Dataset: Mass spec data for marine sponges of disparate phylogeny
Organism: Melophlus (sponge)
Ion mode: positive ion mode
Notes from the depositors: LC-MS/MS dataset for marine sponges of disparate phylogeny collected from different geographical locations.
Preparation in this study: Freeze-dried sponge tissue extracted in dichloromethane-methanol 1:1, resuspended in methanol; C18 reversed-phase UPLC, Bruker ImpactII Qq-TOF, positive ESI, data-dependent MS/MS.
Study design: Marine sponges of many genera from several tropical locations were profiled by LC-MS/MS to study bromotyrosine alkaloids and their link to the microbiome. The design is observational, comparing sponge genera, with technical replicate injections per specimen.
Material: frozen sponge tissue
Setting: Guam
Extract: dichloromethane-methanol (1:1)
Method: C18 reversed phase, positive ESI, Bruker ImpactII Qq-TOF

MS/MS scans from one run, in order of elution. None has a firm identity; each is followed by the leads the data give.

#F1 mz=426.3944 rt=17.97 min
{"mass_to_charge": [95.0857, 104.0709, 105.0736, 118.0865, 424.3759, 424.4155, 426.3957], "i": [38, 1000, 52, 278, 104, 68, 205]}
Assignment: Tentative composition C26H52NO3+. Class: Carboxylic acids and derivatives.
Peak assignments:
104.0709 = C4H10NO2+
118.0865 = C5H12NO2+
426.3957 = C26H52NO3+ (precursor)

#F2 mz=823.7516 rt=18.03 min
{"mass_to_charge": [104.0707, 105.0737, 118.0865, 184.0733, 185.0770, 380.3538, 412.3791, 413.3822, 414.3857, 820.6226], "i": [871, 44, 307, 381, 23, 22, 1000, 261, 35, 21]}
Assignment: Possibly a dimer of the ion at 412.3791. Low-mass fragments fit 118.0865 C5H12NO2+, 104.0707 C4H10NO2+.

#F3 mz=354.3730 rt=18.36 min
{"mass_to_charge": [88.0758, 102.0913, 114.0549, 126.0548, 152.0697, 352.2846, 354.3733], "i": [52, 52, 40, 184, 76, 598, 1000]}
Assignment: Low-mass fragments fit 114.0549 C5H8NO2+, 88.0758 C4H10NO+.

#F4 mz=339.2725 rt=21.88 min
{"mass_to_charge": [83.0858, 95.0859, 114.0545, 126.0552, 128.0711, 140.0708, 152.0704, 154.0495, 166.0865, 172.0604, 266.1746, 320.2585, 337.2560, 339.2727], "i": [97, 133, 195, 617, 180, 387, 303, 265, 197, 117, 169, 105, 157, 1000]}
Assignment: Low-mass fragments fit 128.0711 C6H10NO2+, 126.0552 C6H8NO2+, 114.0545 C5H8NO2+, 95.0859 C7H11+, 83.0858 C6H11+.

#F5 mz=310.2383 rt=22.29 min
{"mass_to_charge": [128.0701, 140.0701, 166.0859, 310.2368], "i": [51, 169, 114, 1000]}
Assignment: Tentatively CCCCCCCCCCCC(=O)c1c(O)c(C)n(C)c1O or a related isomer (C18H31NO3, [M+H]+).
Peak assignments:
128.0701 = C6H10NO2+
140.0701 = C7H10NO2+
166.0859 = C9H12NO2+
310.2368 = C18H32NO3+ (precursor)
Chance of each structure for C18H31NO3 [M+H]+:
CCCCCCCCCCCC(=O)c1c(O)c(C)n(C)c1O: 42%
2-dodecanimidoyl-3,4-dihydroxycyclohex-2-en-1-one, CCCCCCCCCCCC(=N)C1=C(O)C(O)CCC1=O: 3%
not listed: 55%

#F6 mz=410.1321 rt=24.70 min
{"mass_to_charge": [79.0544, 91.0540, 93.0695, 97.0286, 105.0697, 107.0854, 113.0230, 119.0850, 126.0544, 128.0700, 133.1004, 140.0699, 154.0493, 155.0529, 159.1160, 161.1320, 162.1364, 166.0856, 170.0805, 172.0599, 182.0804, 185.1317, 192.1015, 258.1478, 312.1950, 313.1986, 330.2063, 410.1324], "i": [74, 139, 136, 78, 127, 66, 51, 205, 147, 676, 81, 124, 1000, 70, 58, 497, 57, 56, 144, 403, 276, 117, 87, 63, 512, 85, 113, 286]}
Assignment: Low-mass fragments fit 161.1320 C12H17+, 159.1160 C12H15+, 133.1004 C10H13+, 119.0850 C9H11+, 113.0230 C5H5O3+, 107.0854 C8H11+, 105.0697 C8H9+, 97.0286 C5H5O2+, 93.0695 C7H9+, 91.0540 C7H7+, 79.0544 C6H7+.

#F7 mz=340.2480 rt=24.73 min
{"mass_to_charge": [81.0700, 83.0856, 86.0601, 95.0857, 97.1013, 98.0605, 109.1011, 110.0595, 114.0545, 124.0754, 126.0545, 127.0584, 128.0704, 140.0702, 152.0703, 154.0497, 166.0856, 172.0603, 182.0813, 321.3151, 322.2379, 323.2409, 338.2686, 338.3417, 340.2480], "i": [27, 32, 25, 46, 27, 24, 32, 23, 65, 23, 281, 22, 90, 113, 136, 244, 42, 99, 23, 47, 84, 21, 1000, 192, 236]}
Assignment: Tentative composition C19H34NO4+.

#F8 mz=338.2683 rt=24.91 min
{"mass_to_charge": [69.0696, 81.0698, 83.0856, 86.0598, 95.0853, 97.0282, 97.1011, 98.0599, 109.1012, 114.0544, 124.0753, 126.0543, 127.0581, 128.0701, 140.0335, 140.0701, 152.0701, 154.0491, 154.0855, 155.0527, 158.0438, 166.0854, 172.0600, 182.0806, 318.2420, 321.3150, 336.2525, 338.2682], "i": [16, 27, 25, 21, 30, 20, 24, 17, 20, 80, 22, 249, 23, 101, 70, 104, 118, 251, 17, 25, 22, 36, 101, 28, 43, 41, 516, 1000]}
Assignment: Composition C20H36NO3+; not identified further.
Peak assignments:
81.0698 = C6H9+
83.0856 = C6H11+
86.0598 = C4H8NO+
95.0853 = C7H11+
97.1011 = C7H13+
114.0544 = C5H8NO2+
124.0753 = C7H10NO+
126.0543 = C6H8NO2+
128.0701 = C6H10NO2+
140.0335 = C6H6NO3+
140.0701 = C7H10NO2+
152.0701 = C8H10NO2+
154.0491 = C7H8NO3+
166.0854 = C9H12NO2+
182.0806 = C9H12NO3+
338.2682 = C20H36NO3+ (precursor)
